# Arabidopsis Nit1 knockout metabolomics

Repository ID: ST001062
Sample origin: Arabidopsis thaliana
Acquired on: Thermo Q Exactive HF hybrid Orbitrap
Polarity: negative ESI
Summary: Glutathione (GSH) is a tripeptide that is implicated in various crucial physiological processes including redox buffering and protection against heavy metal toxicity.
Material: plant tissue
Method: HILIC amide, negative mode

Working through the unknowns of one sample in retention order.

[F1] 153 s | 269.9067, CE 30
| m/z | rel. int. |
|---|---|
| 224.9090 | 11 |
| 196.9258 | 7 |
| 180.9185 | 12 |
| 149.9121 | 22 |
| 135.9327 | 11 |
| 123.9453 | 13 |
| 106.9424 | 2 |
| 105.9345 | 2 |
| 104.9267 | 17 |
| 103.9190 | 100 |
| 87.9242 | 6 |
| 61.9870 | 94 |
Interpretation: Likely inorganic or metal-containing ion. Confidence 0.80.

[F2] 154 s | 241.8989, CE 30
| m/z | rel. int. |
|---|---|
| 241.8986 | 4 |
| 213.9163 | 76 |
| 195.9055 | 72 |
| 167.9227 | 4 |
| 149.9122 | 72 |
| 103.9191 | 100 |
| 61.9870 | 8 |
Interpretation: Likely inorganic or metal-containing ion. Confidence 0.80.

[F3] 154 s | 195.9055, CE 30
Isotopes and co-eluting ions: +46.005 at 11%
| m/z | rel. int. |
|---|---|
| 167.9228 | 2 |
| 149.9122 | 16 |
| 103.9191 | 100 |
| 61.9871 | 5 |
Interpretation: Likely inorganic or metal-containing ion. Confidence 0.80.

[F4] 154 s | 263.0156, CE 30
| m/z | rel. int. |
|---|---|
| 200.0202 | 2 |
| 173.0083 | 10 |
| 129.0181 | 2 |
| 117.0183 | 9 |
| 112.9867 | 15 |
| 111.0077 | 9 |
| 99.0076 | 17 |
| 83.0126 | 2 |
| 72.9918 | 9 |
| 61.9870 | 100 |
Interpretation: Tentative composition C7H7N2O9-. Confidence 0.70.
Fragment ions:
m/z 173.0083 C6H5O6- (loss of CH2N2O3)
m/z 117.0183 C4H5O4-
m/z 112.9867 C4HO4-
m/z 111.0077 C5H3O3-
m/z 99.0076 C4H3O3-
m/z 72.9918 C2HO3-

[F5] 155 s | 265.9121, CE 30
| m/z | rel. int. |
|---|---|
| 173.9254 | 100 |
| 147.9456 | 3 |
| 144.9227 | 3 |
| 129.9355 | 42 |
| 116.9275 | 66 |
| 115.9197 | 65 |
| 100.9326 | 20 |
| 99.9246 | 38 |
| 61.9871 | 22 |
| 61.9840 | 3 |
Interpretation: Likely inorganic or metal-containing ion. Confidence 0.80.

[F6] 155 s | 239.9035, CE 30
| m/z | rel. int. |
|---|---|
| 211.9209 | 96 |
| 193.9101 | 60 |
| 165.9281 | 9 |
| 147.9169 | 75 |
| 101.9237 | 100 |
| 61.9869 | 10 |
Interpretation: Likely inorganic or metal-containing ion. Confidence 0.80.

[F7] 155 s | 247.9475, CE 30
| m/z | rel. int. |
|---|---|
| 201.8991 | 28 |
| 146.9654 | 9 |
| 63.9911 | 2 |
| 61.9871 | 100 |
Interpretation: Likely inorganic or metal-containing ion. Confidence 0.80.

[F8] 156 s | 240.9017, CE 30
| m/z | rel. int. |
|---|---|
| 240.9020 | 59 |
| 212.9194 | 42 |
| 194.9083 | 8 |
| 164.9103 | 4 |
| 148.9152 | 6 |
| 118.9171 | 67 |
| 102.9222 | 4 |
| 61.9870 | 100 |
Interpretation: Likely inorganic or metal-containing ion. Confidence 0.80.

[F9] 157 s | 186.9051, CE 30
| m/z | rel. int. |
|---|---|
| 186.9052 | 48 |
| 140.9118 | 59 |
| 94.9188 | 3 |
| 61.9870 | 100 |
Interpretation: Likely inorganic or metal-containing ion. Confidence 0.80.

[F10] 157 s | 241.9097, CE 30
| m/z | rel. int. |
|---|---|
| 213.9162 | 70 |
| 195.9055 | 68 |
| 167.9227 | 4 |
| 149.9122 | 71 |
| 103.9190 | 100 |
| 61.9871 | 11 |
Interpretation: Likely inorganic or metal-containing ion. Confidence 0.80. The spectrum may be mixed.

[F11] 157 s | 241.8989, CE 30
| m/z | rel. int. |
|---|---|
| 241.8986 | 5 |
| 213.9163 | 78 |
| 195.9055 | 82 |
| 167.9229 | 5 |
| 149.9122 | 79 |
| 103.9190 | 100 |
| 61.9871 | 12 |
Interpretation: Likely inorganic or metal-containing ion. Confidence 0.80.

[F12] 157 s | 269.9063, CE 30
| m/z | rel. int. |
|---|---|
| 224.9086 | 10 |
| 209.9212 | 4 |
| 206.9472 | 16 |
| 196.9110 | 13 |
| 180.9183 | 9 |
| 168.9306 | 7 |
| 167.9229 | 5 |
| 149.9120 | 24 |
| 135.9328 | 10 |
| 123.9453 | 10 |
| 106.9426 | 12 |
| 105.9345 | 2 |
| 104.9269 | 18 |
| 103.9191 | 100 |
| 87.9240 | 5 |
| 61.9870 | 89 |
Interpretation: Likely inorganic or metal-containing ion. Confidence 0.80.

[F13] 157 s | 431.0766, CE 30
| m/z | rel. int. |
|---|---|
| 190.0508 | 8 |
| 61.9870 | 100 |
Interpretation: Candidate ion formulas, none certain: C16H19N2O10S-, score 0.39. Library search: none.

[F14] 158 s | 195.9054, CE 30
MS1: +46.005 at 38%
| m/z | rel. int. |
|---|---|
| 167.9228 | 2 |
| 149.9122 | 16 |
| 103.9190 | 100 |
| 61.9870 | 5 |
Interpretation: Likely inorganic or metal-containing ion. Confidence 0.80.

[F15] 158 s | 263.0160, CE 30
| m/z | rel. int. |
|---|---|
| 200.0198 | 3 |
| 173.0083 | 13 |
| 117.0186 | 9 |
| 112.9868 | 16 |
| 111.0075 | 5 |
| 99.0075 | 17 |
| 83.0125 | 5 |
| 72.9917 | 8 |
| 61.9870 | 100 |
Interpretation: Tentative composition C7H7N2O9-. Confidence 0.70.
Fragment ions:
m/z 173.0083 C6H5O6- (loss of CH2N2O3)
m/z 117.0186 C4H5O4-
m/z 112.9868 C4HO4-
m/z 111.0075 C5H3O3-
m/z 99.0075 C4H3O3-
m/z 83.0125 C4H3O2-
m/z 72.9917 C2HO3-
